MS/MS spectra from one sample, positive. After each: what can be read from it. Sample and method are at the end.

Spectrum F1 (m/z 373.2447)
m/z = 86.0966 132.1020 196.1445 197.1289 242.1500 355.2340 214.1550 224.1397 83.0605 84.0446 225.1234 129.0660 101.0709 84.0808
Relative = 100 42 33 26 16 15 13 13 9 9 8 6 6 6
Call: Neutral losses: H2O to 355.2340. Peaks explained: 132.1020 C6H14NO2+, 86.0966 C5H12N+. Tentatively Gln-Leu-Ile, CCC(C)C(NC(=O)C(CC(C)C)NC(=O)C(N)CCC(N)=O)C(=O)O or a related isomer (C17H32N4O5, [M+H]+). Class: Carboxylic acids and derivatives. It comes off at 134 s.

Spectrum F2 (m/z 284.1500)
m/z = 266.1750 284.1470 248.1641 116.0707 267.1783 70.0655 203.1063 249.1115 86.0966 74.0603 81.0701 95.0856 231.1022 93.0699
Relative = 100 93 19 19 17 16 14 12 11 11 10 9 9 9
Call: Small ions: 116.0707 C5H10NO2+, 95.0856 C7H11+, 93.0699 C7H9+, 86.0966 C5H12N+, 81.0701 C6H9+, 74.0603 C3H8NO+, 70.0655 C4H8N+. Possible markers: 70.0655 (proline immonium). No confident formula. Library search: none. It comes off at 135 s.

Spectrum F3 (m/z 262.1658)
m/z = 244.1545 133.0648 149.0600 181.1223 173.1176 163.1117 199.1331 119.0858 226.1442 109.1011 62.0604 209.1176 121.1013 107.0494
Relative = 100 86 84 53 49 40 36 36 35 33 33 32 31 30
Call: Neutral losses: H2O to 244.1545, 2 H2O to 226.1442. C12H24NO5+; most likely C12H23NO5 as [M+H]+. No structure assigned. It comes off at 135 s.

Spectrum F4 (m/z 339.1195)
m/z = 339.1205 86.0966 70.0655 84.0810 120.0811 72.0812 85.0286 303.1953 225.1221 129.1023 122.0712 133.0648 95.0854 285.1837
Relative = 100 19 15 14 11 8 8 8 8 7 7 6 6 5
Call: Small ions: 120.0811 C8H10N+, 95.0854 C7H11+, 86.0966 C5H12N+, 85.0286 C4H5O2+, 84.0810 C5H10N+, 72.0812 C4H10N+, 70.0655 C4H8N+. Possible markers: 120.0811 (phenylalanine immonium), 86.0966 (leucine or isoleucine immonium), 84.0810 (lysine or pipecolate immonium). No confident formula. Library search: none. It comes off at 135 s.

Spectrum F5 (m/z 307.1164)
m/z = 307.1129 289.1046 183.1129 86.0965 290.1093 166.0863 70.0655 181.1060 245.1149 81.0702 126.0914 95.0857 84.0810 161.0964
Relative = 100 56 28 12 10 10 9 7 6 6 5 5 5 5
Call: Small ions: 95.0857 C7H11+, 86.0965 C5H12N+, 84.0810 C5H10N+, 81.0702 C6H9+, 70.0655 C4H8N+. Possible markers: 86.0965 (leucine or isoleucine immonium), 70.0655 (proline immonium). Tentative formulas, best first: C15H16N4NaO2+ 0.16. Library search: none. It comes off at 135 s.

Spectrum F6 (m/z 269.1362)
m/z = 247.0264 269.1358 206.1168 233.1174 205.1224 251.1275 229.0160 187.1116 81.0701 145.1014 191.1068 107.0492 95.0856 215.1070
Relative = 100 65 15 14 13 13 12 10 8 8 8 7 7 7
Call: Ion formula probably C12H22NaO5+. Another ion of the same compound would help confirm this. Much of the strong signal is not assigned to this ion. It comes off at 137 s.

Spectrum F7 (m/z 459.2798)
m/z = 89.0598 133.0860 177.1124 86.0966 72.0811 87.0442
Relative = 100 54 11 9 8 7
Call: Fragment formulas: 133.0860 C6H13O3+, 89.0598 C4H9O2+. [M+H]+ of C20H42O11, probably decaethylene glycol, OCCOCCOCCOCCOCCOCCOCCOCCOCCOCCO. Class: Organooxygen compounds. It comes off at 137 s.
Ranked candidates for C20H42O11 [M+H]+: decaethylene glycol, OCCOCCOCCOCCOCCOCCOCCOCCOCCOCCO, p=89% | something else, p=11%

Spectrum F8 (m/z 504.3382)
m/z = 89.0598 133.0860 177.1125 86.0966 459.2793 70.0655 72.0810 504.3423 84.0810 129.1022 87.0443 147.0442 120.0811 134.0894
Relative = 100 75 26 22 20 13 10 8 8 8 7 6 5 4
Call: Neutral losses: C2H7N to 459.2793. Ion formula probably C22H50NO11+. It comes off at 137 s.

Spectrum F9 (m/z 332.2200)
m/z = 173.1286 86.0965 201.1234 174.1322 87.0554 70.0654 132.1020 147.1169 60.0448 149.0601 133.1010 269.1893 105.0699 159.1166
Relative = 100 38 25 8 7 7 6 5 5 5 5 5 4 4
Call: Tentatively Ser-Ile-Leu, CCC(C)C(NC(=O)C(N)CO)C(=O)NC(CC(C)C)C(=O)O or a related isomer (C15H29N3O5, [M+H]+). Class: Carboxylic acids and derivatives. It comes off at 138 s.

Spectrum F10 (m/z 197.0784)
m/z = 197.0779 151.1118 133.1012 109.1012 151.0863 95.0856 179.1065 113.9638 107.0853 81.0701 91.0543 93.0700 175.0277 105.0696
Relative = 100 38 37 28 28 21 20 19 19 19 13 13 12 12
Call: Main product ions: 95.0856 C7H11+, 91.0543 C7H7+, 81.0701 C6H9+. C8H14NaO4+; most likely C8H14O4 as [M+Na]+. No structure assigned. It comes off at 138 s.

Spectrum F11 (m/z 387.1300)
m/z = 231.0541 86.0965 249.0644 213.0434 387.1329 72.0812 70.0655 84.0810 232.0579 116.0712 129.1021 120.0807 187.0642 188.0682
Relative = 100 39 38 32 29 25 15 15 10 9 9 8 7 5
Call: Small ions: 120.0807 C8H10N+, 116.0712 C5H10NO2+, 86.0965 C5H12N+, 84.0810 C5H10N+, 72.0812 C4H10N+, 70.0655 C4H8N+. Possible markers: 86.0965 (leucine or isoleucine immonium), 70.0655 (proline immonium). Tentative formulas, best first: C18H19N4O6+ 0.34. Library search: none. It comes off at 139 s.

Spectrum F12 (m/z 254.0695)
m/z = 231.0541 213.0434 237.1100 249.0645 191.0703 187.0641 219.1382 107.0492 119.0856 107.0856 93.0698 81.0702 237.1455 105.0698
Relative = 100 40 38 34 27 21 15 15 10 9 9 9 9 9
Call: Small ions: 119.0856 C9H11+, 107.0856 C8H11+, 105.0698 C8H9+, 93.0698 C7H9+, 81.0702 C6H9+. No confident formula. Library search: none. It comes off at 139 s.

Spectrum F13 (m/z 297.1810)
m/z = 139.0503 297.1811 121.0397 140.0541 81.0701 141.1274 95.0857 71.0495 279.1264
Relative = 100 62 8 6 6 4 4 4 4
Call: Ion formula probably C15H25N2O4+. This spectrum alone may not be enough to confirm it. It comes off at 140 s.

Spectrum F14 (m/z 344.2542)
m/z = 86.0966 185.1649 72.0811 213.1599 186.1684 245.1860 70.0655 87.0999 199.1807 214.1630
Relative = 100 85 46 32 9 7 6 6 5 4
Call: Tentatively Val-Leu-Ile, CCC(C)C(NC(=O)C(CC(C)C)NC(=O)C(N)C(C)C)C(=O)O or a related isomer (C17H33N3O4, [M+H]+). Class: Polypeptides. It comes off at 140 s.
Ranked candidates for C17H33N3O4 [M+H]+: Val-Ile-Ile, CCC(C)C(NC(=O)C(NC(=O)C(N)C(C)C)C(C)CC)C(=O)O, p=6% | Val-Ile-Leu, CCC(C)C(NC(=O)C(N)C(C)C)C(=O)NC(CC(C)C)C(=O)O, p=4% | Val-Leu-Ile, CCC(C)C(NC(=O)C(CC(C)C)NC(=O)C(N)C(C)C)C(=O)O, p=3% | something else, p=87%

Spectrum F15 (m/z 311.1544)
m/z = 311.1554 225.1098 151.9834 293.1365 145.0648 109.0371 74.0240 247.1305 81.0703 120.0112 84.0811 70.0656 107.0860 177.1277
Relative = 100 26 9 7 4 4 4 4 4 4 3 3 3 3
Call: Small ions: 107.0860 C8H11+, 84.0811 C5H10N+, 81.0703 C6H9+, 74.0240 C2H4NO2+, 70.0656 C4H8N+. No confident formula. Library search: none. It comes off at 141 s.

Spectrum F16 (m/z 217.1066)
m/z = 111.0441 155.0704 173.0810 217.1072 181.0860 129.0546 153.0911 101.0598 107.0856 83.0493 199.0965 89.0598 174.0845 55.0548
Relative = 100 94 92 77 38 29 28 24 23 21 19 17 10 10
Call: Neutral losses: H2O to 199.0965, 2 H2O to 181.0860, CH2O2 + H2O to 153.0911. Tentatively Lactone G (AA-DEG), O=C1CCCCC(=O)OCCOCCO1 or a related isomer (C10H16O5, [M+H]+). It comes off at 142 s.
Ranked candidates for C10H16O5 [M+H]+: Lactone G (AA-DEG), O=C1CCCCC(=O)OCCOCCO1, p=48% | something else, p=52%

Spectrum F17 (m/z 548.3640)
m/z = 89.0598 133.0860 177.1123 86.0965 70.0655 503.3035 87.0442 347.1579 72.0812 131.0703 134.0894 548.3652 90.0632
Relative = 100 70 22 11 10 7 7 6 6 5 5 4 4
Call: Ion formula probably C24H54NO12+. It comes off at 142 s.

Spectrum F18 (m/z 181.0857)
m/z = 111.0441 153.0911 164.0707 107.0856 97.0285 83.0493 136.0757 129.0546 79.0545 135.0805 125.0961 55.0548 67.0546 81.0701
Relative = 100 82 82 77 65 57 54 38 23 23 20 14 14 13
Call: Neutral losses: CO to 153.0911, CH2O2 to 135.0805, C2H2O3 to 107.0856. Ion formula probably C10H13O3+. It comes off at 143 s.

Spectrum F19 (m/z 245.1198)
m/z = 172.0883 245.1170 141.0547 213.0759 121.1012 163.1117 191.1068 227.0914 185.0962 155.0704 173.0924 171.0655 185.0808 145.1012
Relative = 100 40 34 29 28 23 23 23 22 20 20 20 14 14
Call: Ion formula probably C15H17O3+. It comes off at 143 s.

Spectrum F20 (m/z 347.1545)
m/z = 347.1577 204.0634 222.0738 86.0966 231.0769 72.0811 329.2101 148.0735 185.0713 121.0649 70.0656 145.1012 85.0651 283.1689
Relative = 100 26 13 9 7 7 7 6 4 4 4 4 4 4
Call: Small ions: 145.1012 C11H13+, 86.0966 C5H12N+, 85.0651 C5H9O+, 72.0811 C4H10N+, 70.0656 C4H8N+. Possible markers: 86.0966 (leucine or isoleucine immonium), 70.0656 (proline immonium). No confident formula. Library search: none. It comes off at 144 s.

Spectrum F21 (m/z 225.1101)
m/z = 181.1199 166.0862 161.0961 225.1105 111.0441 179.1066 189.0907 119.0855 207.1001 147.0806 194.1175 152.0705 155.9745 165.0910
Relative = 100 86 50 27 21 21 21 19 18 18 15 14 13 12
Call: Neutral losses: H2O to 207.1001, CO2 to 181.1199. Ion formula probably C10H18NaO4+. This spectrum alone may not be enough to confirm it. It comes off at 144 s.

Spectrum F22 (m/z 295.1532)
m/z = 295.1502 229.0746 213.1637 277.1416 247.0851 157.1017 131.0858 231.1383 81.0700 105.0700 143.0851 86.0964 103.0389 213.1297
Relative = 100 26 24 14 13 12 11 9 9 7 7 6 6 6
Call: Neutral losses: H2O to 277.1416, CH2O2 + H2O to 231.1383. Small ions: 157.1017 C12H13+, 143.0851 C11H11+, 131.0858 C10H11+, 105.0700 C8H9+, 103.0389 C4H7O3+, 86.0964 C5H12N+, 81.0700 C6H9+. Possible markers: 86.0964 (leucine or isoleucine immonium). No confident formula. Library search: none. It comes off at 145 s.

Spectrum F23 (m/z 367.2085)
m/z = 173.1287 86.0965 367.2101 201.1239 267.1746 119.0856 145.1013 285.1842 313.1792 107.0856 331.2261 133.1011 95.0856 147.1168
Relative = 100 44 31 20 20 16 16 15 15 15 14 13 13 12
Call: Small ions: 147.1168 C11H15+, 145.1013 C11H13+, 133.1011 C10H13+, 119.0856 C9H11+, 107.0856 C8H11+, 95.0856 C7H11+, 86.0965 C5H12N+. Possible markers: 86.0965 (leucine or isoleucine immonium). No confident formula. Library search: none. It comes off at 145 s.

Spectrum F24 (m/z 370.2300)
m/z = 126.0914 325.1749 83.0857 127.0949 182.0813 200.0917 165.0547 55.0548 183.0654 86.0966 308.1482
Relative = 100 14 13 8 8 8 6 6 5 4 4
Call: Small ions: 83.0857 C6H11+, 55.0548 C4H7+. No confident formula. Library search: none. It comes off at 146 s.

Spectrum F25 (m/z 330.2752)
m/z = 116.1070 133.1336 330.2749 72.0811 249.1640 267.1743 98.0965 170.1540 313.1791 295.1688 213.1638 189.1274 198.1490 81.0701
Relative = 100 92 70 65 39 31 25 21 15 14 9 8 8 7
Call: C17H36N3O3+; most likely C17H35N3O3 as [M+H]+. No structure assigned. It comes off at 147 s.

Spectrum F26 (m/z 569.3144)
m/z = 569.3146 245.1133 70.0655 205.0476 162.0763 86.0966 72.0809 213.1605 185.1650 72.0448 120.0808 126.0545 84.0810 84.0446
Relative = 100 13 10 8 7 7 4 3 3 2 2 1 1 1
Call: Small ions: 120.0808 C8H10N+, 86.0966 C5H12N+, 84.0810 C5H10N+, 84.0446 C4H6NO+, 72.0809 C4H10N+, 72.0448 C3H6NO+, 70.0655 C4H8N+. Possible markers: 86.0966 (leucine or isoleucine immonium), 70.0655 (proline immonium). No confident formula. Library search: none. It comes off at 147 s.

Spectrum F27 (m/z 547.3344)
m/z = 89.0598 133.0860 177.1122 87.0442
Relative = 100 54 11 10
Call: [M+H]+ of C24H50O13, probably dodecaethylene glycol, OCCOCCOCCOCCOCCOCCOCCOCCOCCOCCOCCOCCO. Class: Organooxygen compounds. It comes off at 147 s.
Ranked candidates for C24H50O13 [M+H]+: dodecaethylene glycol, OCCOCCOCCOCCOCCOCCOCCOCCOCCOCCOCCOCCO, p=84% | something else, p=16%

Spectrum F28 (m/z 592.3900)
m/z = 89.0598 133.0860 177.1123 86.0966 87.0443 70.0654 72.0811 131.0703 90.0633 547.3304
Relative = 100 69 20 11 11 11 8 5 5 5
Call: C26H58NO13+; most likely C26H54O13 as [M+NH4]+. No structure assigned. Class: Organooxygen compounds. It comes off at 147 s.
Ranked candidates for C26H54O13 [M+NH4]+: CCOCCOCCOCCOCCOCCOCCOCCOCCOCCOCCOCCOCCO, p=16% | OCCOCCOCCOCCOCCOCCCCOCCOCCOCCOCCOCCOCCO, p=9% | something else, p=75%

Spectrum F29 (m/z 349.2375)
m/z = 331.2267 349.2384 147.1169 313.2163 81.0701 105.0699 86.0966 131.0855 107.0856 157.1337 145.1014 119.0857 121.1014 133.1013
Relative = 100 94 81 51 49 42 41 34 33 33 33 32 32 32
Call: Neutral losses: H2O to 331.2267, 2 H2O to 313.2163. Small ions: 147.1169 C11H15+, 145.1014 C11H13+, 131.0855 C10H11+, 119.0857 C9H11+, 107.0856 C8H11+, 105.0699 C8H9+, 86.0966 C5H12N+, 81.0701 C6H9+. Possible markers: 86.0966 (leucine or isoleucine immonium). No confident formula. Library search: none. It comes off at 148 s.

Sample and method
Sample origin: Rattus norvegicus
MS platform: Q Exactive
Preparation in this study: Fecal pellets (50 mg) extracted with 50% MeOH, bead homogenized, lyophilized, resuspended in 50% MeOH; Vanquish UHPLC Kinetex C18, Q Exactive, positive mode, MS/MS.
Material: feces
Title: ONR RatStudy
Keywords: Sleep Deprivation
